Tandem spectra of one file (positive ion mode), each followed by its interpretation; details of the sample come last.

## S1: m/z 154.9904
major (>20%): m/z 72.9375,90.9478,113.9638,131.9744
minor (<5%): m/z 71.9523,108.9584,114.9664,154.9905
Likely inorganic or metal-containing ion. Retention time: 5 s.

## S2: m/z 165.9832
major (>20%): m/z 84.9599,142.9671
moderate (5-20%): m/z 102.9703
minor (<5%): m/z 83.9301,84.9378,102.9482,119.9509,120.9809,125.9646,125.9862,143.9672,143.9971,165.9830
Likely inorganic or metal-containing ion. Retention time: 7 s.

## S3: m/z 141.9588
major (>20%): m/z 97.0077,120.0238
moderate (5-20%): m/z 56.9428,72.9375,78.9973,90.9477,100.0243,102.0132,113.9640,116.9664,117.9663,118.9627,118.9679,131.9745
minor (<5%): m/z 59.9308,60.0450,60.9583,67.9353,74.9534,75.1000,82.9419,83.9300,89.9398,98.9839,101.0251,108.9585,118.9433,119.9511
Likely inorganic or metal-containing ion. Retention time: 7 s.

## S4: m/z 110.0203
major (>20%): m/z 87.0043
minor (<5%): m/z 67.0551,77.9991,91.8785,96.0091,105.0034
Reads as magnesium adduct ion (MgC2H4N3O+). A better scan would help confirm this. Retention time: 11 s.

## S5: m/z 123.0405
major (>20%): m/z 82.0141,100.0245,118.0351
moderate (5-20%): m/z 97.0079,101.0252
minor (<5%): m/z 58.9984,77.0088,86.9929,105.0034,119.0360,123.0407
Reads as magnesium adduct ion (MgC4H7N2O+). Retention time: 13 s.

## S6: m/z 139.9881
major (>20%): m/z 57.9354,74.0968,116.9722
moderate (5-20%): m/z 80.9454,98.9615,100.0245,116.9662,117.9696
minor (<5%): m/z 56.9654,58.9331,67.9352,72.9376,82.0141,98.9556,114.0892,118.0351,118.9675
Likely inorganic or metal-containing ion. Retention time: 14 s.

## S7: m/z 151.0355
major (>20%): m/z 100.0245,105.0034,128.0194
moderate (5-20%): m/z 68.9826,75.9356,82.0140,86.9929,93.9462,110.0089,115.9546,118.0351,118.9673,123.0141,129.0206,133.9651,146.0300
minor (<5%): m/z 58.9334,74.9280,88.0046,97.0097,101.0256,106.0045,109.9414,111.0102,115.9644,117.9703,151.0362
Reads as magnesium adduct ion (MgC5H7N2O2+). Retention time: 14 s.

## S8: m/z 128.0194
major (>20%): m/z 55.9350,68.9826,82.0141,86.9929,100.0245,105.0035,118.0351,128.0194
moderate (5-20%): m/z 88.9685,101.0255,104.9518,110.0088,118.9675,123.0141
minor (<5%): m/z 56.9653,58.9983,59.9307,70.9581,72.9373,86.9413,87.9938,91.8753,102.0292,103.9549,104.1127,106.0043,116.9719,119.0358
Reads as magnesium adduct ion (MgC3H6NO3+). Retention time: 14 s.

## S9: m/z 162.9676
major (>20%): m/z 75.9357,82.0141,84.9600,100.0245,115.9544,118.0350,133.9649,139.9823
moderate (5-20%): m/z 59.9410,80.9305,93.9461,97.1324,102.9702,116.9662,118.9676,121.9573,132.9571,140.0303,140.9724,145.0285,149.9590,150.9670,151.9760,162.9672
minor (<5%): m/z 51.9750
Likely inorganic or metal-containing ion. Retention time: 14 s.

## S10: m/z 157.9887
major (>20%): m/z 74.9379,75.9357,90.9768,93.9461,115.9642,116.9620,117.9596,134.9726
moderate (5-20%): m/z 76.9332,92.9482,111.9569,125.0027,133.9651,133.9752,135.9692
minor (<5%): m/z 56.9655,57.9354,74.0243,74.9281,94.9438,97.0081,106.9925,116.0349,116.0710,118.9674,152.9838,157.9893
Likely inorganic or metal-containing ion. Retention time: 15 s.

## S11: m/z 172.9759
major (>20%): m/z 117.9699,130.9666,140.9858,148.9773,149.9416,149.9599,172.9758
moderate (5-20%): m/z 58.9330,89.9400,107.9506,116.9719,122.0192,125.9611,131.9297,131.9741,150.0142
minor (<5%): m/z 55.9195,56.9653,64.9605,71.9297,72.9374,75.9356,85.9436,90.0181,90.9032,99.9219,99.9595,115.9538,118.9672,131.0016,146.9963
Likely inorganic or metal-containing ion. Retention time: 15 s.

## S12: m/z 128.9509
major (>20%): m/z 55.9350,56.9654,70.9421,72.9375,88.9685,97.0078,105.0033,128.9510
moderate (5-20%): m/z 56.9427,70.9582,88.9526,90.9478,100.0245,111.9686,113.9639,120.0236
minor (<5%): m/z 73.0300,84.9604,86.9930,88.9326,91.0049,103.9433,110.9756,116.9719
Likely inorganic or metal-containing ion. Retention time: 17 s.

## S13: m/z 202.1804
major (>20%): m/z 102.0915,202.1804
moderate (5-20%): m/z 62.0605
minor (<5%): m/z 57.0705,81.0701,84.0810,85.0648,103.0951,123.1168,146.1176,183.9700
[M+H]+ of C11H23NO2, probably 4-Hydroxy-1-(2-hydroxyethyl)-2,2,6,6-tetramethylpiperidine, CC1(C)CC(O)CC(C)(C)N1CCO. Likely class: Piperidines. Retention time: 19 s.
Structure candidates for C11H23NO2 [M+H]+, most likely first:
4-Hydroxy-1-(2-hydroxyethyl)-2,2,6,6-tetramethylpiperidine, CC1(C)CC(O)CC(C)(C)N1CCO (78%)
1-(2-hydroxyethyl)-2,2,5,6-tetramethylpiperidin-4-ol, CC1C(O)CC(C)(C)N(CCO)C1C (4%)
1-(2-hydroxyethyl)-2,2,5,5-tetramethylpiperidin-4-ol, CC1(C)CN(CCO)C(C)(C)CC1O (4%)
not listed (14%)
Annotated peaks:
62.0605 C2H8NO+
85.0648 C5H9O+
102.0915 C5H12NO+
123.1168 C9H15+ (C2H9NO2 lost)
202.1804 precursor

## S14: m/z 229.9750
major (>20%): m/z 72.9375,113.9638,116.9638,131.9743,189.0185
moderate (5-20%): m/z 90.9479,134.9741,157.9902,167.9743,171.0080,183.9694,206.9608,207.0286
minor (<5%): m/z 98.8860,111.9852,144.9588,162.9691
Likely inorganic or metal-containing ion. Retention time: 19 s.

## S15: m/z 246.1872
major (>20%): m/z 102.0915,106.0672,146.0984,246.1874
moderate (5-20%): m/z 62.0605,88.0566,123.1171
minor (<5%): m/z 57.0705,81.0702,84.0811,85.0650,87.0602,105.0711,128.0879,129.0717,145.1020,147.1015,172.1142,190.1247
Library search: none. No confident formula. Retention time: 20 s.

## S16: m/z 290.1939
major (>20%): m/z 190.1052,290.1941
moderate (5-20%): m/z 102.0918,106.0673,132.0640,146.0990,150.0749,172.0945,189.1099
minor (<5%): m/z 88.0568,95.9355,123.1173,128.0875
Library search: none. No confident formula. Retention time: 20 s.

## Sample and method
Acquired on: Q Exactive
Sample metadata: run type: standard; method: C18 reversed-phase UHPLC, Q Exactive, LC-MS/MS; material: Sigma chemical standard mixture
Study: ONR - Primary - Standards
Repository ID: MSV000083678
